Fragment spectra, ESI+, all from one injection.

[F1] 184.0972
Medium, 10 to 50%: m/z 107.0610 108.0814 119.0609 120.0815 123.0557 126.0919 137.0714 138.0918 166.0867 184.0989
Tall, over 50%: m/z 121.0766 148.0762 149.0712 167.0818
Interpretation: Composition C9H14NO3+; not identified further. Another ion of the same compound would help confirm this. Much of the strong signal is not assigned to this ion. Retention time: 192 s.

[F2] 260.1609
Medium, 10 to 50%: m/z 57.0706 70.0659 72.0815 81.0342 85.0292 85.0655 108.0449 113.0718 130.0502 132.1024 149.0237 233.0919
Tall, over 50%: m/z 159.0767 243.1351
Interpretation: Ion C11H22N3O4+, likely [M+H]+ of C11H21N3O4; structure open. Class: Carboxylic acids and derivatives. Retention time: 192 s.
Fragment ions: 57.0706 C4H9+; 70.0659 C4H8N+; 72.0815 C4H10N+; 81.0342 C5H5O+; 85.0292 C4H5O2+; 85.0655 C5H9O+; 108.0449 C6H6NO+; 113.0718 C5H9N2O+; 130.0502 C5H8NO3+; 132.1024 C6H14NO2+; 159.0767 C6H11N2O3+; 243.1351 C11H19N2O4+ loss of NH3

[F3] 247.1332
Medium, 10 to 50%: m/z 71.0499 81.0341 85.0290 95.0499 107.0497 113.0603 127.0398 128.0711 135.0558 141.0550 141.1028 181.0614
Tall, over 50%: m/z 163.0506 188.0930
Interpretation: Ion formula probably C15H19O3+. Retention time: 192 s.

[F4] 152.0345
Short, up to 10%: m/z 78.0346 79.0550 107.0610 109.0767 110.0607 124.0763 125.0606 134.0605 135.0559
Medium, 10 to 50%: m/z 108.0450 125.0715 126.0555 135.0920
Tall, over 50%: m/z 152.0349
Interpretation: Composition C7H6NO3+; not identified further. Another ion of the same compound would help confirm this. Retention time: 193 s.

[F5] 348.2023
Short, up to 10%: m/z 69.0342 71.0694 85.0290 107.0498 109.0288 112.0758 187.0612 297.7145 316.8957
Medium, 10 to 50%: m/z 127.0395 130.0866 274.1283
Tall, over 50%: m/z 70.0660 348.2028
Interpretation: Ion formula probably C16H30NO7+. Retention time: 193 s.
Fragment ions: 70.0660 C4H8N+; 85.0290 C4H5O2+; 127.0395 C6H7O3+; 130.0866 C6H12NO2+; 348.2028 precursor

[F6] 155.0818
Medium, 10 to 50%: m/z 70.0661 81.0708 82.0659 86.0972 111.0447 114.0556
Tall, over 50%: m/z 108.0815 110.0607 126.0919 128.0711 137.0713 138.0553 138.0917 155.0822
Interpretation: Composition C7H11N2O2+; not identified further. May be an in-source fragment. Retention time: 195 s.
Fragment ions: 70.0661 C4H8N+ loss of C3H3NO2; 81.0708 C6H9+ loss of CH2N2O2; 82.0659 C5H8N+ loss of C2H3NO2; 110.0607 C6H8NO+ loss of CH3NO; 111.0447 C6H7O2+ loss of CH4N2; 114.0556 C5H8NO2+ loss of C2H3N; 128.0711 C6H10NO2+ loss of HCN; 137.0713 C7H9N2O+ loss of H2O; 138.0553 C7H8NO2+ loss of NH3; 155.0822 precursor

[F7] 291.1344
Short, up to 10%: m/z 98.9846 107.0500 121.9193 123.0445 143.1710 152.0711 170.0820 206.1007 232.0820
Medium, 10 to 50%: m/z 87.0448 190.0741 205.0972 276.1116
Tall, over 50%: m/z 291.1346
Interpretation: Ion C15H19N2O4+, likely [M+H]+ of C15H18N2O4; structure open. Retention time: 195 s.
Fragment ions: 87.0448 C4H7O2+; 107.0500 C7H7O+; 123.0445 C7H7O2+; 152.0711 C8H10NO2+; 170.0820 C8H12NO3+; 190.0741 C10H10N2O2+•; 276.1116 C14H16N2O4+•; 291.1346 precursor

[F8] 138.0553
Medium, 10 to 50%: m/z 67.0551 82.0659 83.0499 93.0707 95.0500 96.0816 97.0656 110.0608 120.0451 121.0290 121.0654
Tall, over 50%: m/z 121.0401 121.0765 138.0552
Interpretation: Ion formula probably C7H8NO2+. Retention time: 196 s.

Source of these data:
Organism: Cyrtopodium glutiniferum
MS platform: Q Exactive Plus
Preparation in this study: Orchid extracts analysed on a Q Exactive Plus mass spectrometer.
Project: Cyrtopodium glutiniferum Atlantic Forest
MassIVE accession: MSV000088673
